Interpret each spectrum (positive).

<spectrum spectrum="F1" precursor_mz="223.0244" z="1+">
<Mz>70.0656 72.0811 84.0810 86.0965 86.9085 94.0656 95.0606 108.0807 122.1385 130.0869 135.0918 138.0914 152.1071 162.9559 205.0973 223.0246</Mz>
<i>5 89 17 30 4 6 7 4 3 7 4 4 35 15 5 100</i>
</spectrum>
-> Unassigned. Elutes at 0.2 min.

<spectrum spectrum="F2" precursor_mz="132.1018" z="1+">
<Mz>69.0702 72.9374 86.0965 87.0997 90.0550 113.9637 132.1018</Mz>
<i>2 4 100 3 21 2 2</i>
<label>"" "" "C5H12N+ (loss of CH2O2)" "" "C3H8NO2+ (loss of C3H6)" "" "C6H14NO2+ precursor"</label>
</spectrum>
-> [M+H]+ of C6H13NO2; a weak lead is Leucine, CC(C)CC(N)C(=O)O or something close to it. Confidence 0.55. Elutes at 0.4 min.
Possible structures for C6H13NO2 [M+H]+ (probability): Leucine, CC(C)CC(N)C(=O)O, p=0.55; Isoleucine, CCC(C)C(N)C(=O)O, p=0.06; none of these, p=0.39

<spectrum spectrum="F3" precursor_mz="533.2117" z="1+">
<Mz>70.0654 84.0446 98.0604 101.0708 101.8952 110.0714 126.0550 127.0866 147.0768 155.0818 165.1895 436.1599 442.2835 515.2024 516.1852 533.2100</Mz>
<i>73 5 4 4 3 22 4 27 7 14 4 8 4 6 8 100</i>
<label>"C4H8N+" "C4H6NO+" "C5H8NO+" "C4H9N2O+" "" "C5H8N3+" "C6H8NO2+" "C6H11N2O+" "C5H11N2O3+" "C7H11N2O2+" "" "C17H27KN5O6+ (loss of C5H7NO)" "" "C22H32KN6O6+ (loss of H2O)" "C22H31KN5O7+ (loss of NH3)" "C22H34KN6O7+ precursor"</label>
</spectrum>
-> Tentative composition C22H34KN6O7+. This ion alone may not settle the call. Confidence 0.62. Elutes at 0.4 min.

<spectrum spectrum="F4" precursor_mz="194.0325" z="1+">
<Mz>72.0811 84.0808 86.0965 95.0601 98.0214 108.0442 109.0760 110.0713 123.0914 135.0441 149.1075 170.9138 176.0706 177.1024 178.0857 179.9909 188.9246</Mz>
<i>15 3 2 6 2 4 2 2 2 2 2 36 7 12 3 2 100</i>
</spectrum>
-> Tentative composition C6H9KN3O2+. This ion alone may not settle the call. Some main peaks are unassigned, so the spectrum may be mixed. Elutes at 0.3 min.

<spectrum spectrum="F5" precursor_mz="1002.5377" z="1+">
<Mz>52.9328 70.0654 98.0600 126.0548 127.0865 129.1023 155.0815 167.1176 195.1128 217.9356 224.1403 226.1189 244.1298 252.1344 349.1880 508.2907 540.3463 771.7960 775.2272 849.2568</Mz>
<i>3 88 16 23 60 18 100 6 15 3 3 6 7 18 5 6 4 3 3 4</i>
<label>"" "C4H8N+" "C5H8NO+" "C6H8NO2+" "C6H11N2O+" "C6H13N2O+" "C7H11N2O2+" "C9H15N2O+" "C10H15N2O2+" "" "" "C10H16N3O3+" "" "C12H18N3O3+" "" "" "" "" "" ""</label>
</spectrum>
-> Ion C45H72N13O13+, likely [M+H]+ of C45H71N13O13; structure open. Confidence 0.70. Elutes at 0.5 min.

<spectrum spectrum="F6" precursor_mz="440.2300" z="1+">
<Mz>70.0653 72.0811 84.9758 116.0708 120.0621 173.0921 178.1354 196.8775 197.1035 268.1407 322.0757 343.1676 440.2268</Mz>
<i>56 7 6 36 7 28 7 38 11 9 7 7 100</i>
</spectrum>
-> Low-mass fragments fit 173.0921 C7H13N2O3+, 116.0708 C5H10NO2+, 72.0811 C4H10N+, 70.0653 C4H8N+. Elutes at 0.3 min.

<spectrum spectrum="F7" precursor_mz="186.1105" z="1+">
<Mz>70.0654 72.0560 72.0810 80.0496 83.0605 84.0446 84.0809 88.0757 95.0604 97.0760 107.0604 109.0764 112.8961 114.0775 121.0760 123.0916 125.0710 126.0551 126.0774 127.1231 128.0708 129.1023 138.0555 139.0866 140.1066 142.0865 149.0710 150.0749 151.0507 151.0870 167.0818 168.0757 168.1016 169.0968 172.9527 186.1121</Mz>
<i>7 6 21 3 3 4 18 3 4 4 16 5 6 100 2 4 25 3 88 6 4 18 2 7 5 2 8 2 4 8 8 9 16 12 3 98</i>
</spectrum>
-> Low-mass fragments fit 139.0866 C7H11N2O+, 129.1023 C6H13N2O+, 125.0710 C6H9N2O+, 109.0764 C6H9N2+, 72.0810 C4H10N+. Elutes at 0.3 min.

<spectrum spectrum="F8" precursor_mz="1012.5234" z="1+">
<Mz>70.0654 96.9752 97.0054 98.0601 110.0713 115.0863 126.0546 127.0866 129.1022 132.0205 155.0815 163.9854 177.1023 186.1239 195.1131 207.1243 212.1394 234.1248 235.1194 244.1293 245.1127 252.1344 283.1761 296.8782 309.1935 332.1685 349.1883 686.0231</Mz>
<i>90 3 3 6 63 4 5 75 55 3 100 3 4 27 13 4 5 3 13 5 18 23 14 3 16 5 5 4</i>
<label>"C4H8N+" "" "" "C5H8NO+" "C5H8N3+" "" "C6H8NO2+" "C6H11N2O+" "C6H13N2O+" "" "C7H11N2O2+" "" "" "C8H16N3O2+" "C10H15N2O2+" "C10H15N4O+" "C10H18N3O2+" "" "C11H15N4O2+" "C10H18N3O4+" "C10H17N2O5+" "C12H18N3O3+" "" "" "C17H27NO4+•" "C11H22N7O5+" "" ""</label>
</spectrum>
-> Ion C46H70N13O13+, likely [M+H]+ of C46H69N13O13; structure open. Confidence 0.83. Elutes at 0.5 min.

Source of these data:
Organism: Homo sapiens
MS platform: Q Exactive
Study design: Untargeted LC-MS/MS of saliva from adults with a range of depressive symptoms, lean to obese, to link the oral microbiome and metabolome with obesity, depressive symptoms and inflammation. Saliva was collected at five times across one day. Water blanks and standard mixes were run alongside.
Extract: 80% methanol
Time: 16:00 h
Material: saliva
Data set: SEED - Saliva Dataset
